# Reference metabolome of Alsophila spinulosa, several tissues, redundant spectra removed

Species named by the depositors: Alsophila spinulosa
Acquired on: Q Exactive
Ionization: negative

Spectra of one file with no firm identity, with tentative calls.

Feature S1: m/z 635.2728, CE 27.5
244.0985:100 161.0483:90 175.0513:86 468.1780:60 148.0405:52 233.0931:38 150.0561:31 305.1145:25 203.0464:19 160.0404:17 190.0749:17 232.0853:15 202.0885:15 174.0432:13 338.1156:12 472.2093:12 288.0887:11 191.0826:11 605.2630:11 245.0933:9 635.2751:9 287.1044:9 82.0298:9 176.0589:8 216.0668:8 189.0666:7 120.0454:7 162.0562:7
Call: Neutral losses: CH2O to 605.2630. Tentative composition C33H39N4O9-. (p = 0.59)

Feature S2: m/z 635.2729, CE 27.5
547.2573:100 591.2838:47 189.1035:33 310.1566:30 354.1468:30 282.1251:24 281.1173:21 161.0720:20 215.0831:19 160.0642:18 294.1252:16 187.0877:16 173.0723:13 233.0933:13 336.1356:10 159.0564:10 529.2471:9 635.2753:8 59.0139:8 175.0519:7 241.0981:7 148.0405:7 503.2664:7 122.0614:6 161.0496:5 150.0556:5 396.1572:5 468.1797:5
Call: Neutral losses: CO2 to 591.2838. Low-mass fragments fit 122.0614 C7H8NO-, 59.0139 C2H3O2-. Formula: undetermined. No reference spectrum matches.

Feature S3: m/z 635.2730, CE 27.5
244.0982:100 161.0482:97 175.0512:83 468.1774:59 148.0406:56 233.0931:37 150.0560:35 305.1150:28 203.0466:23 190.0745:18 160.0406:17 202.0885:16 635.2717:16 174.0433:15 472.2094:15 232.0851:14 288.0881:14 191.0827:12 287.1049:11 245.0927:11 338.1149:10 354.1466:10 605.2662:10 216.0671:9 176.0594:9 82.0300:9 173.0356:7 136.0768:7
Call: Tentative composition C33H39N4O9-. (p = 0.59)

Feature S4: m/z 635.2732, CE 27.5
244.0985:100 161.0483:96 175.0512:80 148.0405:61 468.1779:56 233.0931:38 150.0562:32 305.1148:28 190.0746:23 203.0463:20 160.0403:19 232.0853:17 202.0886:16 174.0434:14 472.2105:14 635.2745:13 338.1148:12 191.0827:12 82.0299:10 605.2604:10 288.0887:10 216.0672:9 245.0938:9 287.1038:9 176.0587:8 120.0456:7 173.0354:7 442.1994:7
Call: Tentative composition C33H39N4O9-. (p = 0.59)

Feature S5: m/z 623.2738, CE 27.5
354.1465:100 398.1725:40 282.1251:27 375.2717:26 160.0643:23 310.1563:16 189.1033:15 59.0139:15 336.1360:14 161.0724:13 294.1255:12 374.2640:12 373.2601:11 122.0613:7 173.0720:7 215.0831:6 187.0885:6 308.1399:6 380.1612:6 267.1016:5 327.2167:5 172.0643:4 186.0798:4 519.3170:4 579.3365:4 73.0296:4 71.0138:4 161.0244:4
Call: Low-mass fragments fit 122.0613 C7H8NO-, 59.0139 C2H3O2-. Formula: undetermined. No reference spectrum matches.

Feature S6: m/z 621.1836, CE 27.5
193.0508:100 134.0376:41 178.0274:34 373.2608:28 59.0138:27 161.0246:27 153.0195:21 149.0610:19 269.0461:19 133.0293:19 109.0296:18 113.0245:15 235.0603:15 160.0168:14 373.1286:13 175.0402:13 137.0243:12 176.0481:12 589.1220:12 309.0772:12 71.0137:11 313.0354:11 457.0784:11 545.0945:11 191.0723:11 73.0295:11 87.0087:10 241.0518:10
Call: Low-mass fragments fit 113.0245 C5H5O3-, 109.0296 C6H5O2-, 73.0295 C3H5O2-, 71.0137 C3H3O2-, 59.0138 C2H3O2-. Often a marker: 113.0245 (hexuronic acid or hexose fragment); isomers are possible. Ranked ion formulas (unconfirmed): C29H33O15-, score 0.72. Top candidate: [M-H]- of C29H34O15. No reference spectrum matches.

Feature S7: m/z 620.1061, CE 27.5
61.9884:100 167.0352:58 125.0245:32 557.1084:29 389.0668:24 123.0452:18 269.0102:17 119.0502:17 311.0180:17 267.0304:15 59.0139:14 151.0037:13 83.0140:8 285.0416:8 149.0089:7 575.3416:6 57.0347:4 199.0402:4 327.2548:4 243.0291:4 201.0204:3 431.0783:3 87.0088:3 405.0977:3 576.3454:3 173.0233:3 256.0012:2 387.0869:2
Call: Low-mass fragments fit 125.0245 C6H5O3-, 123.0452 C7H7O2-, 83.0140 C4H3O2-, 59.0139 C2H3O2-. Ranked ion formulas (unconfirmed): C30H22NO14-, score 0.27. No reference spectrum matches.

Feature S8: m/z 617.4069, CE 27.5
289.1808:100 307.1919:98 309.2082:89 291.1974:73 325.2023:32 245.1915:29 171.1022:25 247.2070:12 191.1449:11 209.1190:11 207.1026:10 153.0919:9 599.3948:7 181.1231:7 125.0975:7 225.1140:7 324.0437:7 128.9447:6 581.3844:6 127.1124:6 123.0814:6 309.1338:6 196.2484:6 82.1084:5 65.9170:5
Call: Tentative composition C36H57O8-. (p = 0.77)

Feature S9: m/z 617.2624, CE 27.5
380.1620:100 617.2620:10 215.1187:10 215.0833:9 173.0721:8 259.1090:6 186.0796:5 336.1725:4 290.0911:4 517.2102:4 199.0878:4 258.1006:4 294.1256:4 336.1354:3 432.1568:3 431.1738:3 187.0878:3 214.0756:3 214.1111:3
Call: Tentative composition C33H37N4O8-. (p = 0.59)

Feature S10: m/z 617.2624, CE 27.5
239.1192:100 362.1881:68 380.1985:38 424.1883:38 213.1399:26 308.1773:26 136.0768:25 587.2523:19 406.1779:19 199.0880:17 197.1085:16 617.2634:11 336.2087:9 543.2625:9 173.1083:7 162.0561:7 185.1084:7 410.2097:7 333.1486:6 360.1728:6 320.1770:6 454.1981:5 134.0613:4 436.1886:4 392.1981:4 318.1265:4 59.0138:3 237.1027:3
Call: Neutral losses: CH2O to 587.2523. Likely formula C33H38N4O8 ([M-H]-, ion C33H37N4O8-). (p = 0.87)

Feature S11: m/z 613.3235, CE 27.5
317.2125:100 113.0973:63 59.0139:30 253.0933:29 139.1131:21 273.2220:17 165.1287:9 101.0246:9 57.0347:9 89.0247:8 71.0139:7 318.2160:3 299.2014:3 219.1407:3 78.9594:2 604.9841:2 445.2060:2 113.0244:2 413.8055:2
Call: Tentative composition C31H49O12-. (p = 0.65)

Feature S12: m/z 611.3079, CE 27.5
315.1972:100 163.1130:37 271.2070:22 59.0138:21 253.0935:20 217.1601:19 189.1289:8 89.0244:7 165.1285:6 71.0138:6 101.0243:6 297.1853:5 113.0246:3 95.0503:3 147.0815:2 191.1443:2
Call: Likely formula C30H46O10 ([M+HCOO]-, ion C31H47O12-). (p = 0.74)

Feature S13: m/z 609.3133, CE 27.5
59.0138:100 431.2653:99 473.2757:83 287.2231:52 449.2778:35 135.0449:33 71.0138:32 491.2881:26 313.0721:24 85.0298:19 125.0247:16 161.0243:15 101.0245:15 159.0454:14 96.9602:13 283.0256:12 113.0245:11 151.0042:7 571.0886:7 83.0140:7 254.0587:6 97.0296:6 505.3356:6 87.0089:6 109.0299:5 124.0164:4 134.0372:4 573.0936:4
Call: Tentative composition C28H49O14-. (p = 0.78)

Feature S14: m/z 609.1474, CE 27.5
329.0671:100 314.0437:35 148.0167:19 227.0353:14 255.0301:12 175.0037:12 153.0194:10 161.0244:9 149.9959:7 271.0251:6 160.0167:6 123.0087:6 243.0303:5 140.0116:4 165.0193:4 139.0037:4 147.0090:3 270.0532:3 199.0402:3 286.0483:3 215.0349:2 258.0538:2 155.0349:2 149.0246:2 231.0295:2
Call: Ranked ion formulas (unconfirmed): C27H29O16-, score 0.61. Top candidate: [M-H]- of C27H30O16. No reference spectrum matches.

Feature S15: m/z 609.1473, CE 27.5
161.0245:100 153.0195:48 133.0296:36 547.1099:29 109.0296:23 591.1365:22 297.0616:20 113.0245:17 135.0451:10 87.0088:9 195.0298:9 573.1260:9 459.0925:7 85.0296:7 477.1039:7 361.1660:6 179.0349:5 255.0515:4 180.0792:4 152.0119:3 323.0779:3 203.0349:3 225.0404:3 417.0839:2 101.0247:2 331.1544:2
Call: Neutral losses: H2O to 591.1365. Tentative composition C27H29O16-. (p = 0.87)

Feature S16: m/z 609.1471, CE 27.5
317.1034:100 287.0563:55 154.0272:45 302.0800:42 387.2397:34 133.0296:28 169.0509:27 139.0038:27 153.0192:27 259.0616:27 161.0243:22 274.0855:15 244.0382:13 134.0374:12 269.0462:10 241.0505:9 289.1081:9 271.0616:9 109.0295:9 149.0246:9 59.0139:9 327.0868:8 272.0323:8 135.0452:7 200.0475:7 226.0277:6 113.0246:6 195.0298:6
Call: Tentative composition C27H29O16-. (p = 0.59)

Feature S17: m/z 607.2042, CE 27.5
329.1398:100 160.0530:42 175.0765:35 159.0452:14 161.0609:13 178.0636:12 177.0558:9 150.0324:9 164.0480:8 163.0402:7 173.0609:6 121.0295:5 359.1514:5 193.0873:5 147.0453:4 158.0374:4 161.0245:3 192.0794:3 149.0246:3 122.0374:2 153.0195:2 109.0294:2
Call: Likely formula C29H36O14 ([M-H]-, ion C29H35O14-). (p = 0.85).
Possible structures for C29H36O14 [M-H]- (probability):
- COc1cc(C2OCC(Cc3ccc(OC4OC(COC(=O)CC(=O)O)C(O)C(O)C4O)c(OC)c3)C2CO)ccc1O (in silico): 7%
- COc1cc(CC2COC(c3ccc(OC4OC(COC(=O)CC(=O)O)C(O)C(O)C4O)c(OC)c3)C2CO)ccc1O (in silico): 4%
- none of these: 89%

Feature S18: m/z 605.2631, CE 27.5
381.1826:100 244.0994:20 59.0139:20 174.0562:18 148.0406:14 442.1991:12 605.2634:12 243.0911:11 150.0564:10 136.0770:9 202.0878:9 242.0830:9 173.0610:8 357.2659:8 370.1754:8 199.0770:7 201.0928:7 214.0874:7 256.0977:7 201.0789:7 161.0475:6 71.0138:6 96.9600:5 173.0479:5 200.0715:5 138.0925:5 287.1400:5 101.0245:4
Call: Low-mass fragments fit 136.0770 C8H10NO-, 71.0138 C3H3O2-, 59.0139 C2H3O2-. Formula: undetermined. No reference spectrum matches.

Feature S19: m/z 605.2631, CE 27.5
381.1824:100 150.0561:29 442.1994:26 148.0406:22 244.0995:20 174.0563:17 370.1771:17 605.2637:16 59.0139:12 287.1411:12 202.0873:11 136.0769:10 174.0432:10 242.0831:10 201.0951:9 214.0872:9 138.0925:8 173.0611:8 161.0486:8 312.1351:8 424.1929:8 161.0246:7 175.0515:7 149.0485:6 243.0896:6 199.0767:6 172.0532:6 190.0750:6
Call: Low-mass fragments fit 138.0925 C8H12NO-, 136.0769 C8H10NO-, 59.0139 C2H3O2-. Formula: undetermined. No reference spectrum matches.
